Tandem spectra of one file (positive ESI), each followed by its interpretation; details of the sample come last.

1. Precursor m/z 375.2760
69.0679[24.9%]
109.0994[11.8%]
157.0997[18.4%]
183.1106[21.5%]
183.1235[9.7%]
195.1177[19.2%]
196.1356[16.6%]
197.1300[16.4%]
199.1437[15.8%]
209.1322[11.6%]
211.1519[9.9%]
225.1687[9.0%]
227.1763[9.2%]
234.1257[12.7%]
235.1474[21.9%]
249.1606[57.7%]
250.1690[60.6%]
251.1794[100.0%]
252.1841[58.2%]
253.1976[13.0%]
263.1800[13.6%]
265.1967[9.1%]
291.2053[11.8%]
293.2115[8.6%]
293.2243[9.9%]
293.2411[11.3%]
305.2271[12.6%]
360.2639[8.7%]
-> Candidate ion formulas, none certain: C21H35N4O2+ 0.12. Eluted at 7.3 min.

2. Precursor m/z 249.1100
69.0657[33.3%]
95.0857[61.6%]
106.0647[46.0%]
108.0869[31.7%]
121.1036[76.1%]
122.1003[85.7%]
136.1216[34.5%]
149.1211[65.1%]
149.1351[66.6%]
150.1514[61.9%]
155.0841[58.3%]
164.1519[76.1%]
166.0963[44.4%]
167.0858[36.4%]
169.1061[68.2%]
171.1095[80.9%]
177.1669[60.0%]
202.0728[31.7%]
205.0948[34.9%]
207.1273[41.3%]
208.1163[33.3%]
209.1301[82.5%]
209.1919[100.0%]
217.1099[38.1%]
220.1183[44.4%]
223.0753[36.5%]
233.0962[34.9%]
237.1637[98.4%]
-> Small ions: 106.0647 C7H8N+, 95.0857 C7H11+. Eluted at 7.0 min.

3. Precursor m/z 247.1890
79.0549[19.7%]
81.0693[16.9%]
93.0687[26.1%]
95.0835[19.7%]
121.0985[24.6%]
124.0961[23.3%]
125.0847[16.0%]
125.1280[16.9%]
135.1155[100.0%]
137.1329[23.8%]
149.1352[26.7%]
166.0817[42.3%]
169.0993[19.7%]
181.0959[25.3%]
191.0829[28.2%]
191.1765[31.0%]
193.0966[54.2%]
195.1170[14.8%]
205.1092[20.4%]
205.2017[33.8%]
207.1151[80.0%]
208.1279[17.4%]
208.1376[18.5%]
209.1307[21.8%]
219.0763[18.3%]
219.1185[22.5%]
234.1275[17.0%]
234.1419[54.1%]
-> Not annotated. Eluted at 7.0 min.

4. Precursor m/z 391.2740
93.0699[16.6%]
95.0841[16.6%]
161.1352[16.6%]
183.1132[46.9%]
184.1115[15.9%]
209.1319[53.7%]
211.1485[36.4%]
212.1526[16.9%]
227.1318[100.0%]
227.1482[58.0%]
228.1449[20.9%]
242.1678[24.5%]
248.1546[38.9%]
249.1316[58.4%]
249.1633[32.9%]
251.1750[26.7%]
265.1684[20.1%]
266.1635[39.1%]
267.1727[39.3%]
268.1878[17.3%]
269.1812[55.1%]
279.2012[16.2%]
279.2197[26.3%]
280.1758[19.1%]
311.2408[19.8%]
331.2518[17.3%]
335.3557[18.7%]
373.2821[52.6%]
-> Neutral losses: C2H4O2 to 331.2518. Small ions: 93.0699 C7H9+. Eluted at 7.1 min.

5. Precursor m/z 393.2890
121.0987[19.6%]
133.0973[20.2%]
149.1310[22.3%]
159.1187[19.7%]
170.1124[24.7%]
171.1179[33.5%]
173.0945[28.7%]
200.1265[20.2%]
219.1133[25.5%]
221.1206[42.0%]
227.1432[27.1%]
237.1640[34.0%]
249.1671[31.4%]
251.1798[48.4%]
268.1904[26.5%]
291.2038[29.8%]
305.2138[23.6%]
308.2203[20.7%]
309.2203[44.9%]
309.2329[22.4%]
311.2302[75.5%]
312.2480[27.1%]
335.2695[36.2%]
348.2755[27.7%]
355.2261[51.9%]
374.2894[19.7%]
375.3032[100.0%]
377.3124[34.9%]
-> Small ions: 171.1179 C13H15+, 133.0973 C5H13N2O2+. Eluted at 7.3 min.

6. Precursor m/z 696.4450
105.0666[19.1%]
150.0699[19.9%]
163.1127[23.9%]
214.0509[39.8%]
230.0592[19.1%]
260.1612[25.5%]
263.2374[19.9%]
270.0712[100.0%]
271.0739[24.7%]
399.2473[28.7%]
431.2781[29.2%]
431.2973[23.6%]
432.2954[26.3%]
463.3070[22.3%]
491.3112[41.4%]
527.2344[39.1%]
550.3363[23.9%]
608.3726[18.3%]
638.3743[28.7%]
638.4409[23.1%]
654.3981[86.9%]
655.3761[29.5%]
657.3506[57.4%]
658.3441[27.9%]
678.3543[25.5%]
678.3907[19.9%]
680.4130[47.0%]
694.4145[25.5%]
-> Neutral losses: C3H6 to 654.3981. Small ions: 163.1127 C11H15O+. Eluted at 7.3 min.

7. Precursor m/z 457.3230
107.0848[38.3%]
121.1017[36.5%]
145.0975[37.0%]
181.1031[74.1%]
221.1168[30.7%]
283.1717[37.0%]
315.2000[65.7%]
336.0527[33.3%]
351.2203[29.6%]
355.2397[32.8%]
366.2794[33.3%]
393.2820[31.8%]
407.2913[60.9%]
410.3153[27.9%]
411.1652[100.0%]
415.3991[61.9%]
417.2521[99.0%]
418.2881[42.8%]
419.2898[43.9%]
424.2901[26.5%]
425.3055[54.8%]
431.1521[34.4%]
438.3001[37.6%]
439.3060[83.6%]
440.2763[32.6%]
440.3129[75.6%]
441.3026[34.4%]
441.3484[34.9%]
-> Small ions: 145.0975 C6H13N2O2+, 121.1017 C9H13+. Eluted at 6.6 min.

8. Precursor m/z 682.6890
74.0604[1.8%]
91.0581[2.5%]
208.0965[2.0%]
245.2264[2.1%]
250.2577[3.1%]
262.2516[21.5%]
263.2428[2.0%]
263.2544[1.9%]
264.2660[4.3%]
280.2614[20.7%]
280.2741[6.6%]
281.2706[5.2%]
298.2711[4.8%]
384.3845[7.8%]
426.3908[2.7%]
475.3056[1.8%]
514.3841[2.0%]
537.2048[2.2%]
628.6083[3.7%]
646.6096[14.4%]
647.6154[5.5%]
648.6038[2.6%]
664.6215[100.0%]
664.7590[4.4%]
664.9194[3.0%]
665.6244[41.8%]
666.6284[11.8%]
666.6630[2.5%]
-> Reads as inorganic or metal-containing ion. (p = 0.80). Eluted at 6.7 min.

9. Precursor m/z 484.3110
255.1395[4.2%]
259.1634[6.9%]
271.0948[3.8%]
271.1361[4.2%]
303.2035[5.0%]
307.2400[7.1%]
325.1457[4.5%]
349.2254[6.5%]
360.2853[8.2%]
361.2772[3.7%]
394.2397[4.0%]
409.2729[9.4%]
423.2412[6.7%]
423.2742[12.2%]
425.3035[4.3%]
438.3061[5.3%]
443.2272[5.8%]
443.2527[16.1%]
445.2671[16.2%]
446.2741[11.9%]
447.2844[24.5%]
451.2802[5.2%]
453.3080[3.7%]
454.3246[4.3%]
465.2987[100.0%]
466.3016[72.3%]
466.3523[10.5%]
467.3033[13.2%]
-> Neutral losses: H2O to 466.3016. Fragments: 466.3016 C26H44NO4S+, 438.3061 C25H44NO3S+, 271.1361 C14H23O3S+, 255.1395 C17H19O2+. Ion formula probably C26H46NO5S+. Eluted at 6.6 min.

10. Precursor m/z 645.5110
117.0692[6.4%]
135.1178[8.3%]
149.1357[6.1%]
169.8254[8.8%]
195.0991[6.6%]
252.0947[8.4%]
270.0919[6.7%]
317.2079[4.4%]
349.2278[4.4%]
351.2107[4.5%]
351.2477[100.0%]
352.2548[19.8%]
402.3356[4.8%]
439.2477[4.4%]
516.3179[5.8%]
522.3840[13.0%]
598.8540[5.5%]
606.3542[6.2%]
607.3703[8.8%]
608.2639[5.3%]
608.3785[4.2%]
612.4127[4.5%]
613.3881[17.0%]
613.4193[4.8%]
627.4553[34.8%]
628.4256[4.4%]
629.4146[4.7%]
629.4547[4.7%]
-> Ion formula probably C40H69O6+. A better scan would help confirm this. Eluted at 7.1 min.

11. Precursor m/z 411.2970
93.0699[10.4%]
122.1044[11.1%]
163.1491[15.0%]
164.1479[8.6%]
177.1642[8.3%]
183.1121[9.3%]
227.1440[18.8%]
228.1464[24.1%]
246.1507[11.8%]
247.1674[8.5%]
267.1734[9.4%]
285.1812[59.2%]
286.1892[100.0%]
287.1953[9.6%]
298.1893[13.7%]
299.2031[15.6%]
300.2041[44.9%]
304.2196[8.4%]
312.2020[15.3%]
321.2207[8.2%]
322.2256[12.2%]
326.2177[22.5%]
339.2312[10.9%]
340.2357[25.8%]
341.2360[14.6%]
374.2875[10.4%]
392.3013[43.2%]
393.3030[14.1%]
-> Small ions: 163.1491 C12H19+, 93.0699 C7H9+. Eluted at 7.1 min.

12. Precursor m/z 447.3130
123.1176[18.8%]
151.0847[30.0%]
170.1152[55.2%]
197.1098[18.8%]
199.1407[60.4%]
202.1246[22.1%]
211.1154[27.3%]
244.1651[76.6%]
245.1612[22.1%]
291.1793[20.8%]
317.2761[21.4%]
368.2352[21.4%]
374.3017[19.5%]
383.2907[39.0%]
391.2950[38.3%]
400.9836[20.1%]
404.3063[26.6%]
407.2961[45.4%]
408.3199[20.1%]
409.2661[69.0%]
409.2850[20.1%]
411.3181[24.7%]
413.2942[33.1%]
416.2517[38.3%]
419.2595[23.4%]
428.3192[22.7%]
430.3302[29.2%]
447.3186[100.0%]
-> Neutral losses: HNCO to 404.3063. Small ions: 123.1176 C9H15+. Eluted at 6.7 min.

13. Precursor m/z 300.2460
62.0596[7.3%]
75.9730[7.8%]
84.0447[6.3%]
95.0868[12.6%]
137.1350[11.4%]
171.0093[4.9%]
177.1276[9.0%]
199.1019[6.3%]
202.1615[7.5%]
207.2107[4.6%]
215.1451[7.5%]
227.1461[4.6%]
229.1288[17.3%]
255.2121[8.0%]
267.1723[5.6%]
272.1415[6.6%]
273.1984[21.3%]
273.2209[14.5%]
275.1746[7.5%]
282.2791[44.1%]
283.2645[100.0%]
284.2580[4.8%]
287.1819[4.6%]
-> Small ions: 84.0447 C4H6NO+, 62.0596 C2H8NO+. Eluted at 6.7 min.

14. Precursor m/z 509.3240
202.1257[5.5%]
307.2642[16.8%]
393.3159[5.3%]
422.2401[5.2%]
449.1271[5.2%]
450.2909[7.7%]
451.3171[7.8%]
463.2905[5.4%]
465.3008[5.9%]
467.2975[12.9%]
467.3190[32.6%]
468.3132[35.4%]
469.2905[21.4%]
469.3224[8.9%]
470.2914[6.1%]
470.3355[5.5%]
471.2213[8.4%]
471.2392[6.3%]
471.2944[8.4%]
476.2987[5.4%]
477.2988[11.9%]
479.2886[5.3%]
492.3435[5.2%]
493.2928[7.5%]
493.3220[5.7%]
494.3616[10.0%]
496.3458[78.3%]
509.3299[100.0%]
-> Neutral losses: CH4O to 477.2988. Eluted at 7.0 min.

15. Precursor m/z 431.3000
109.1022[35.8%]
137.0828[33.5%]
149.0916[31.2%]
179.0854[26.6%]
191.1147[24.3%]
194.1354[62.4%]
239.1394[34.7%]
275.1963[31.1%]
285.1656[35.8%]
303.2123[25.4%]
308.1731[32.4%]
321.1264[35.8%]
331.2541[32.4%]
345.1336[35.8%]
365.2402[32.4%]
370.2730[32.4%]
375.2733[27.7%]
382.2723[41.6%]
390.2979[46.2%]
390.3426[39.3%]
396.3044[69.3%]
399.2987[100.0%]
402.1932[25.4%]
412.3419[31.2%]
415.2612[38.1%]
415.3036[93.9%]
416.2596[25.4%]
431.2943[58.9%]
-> Small ions: 149.0916 C5H13N2O3+, 109.1022 C8H13+. Eluted at 6.7 min.

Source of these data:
Organism or sample type: Lecanicillium psalliotae
Mass spectrometer: Xevo TQ MS
Strain: H35
Medium: oats
Dataset: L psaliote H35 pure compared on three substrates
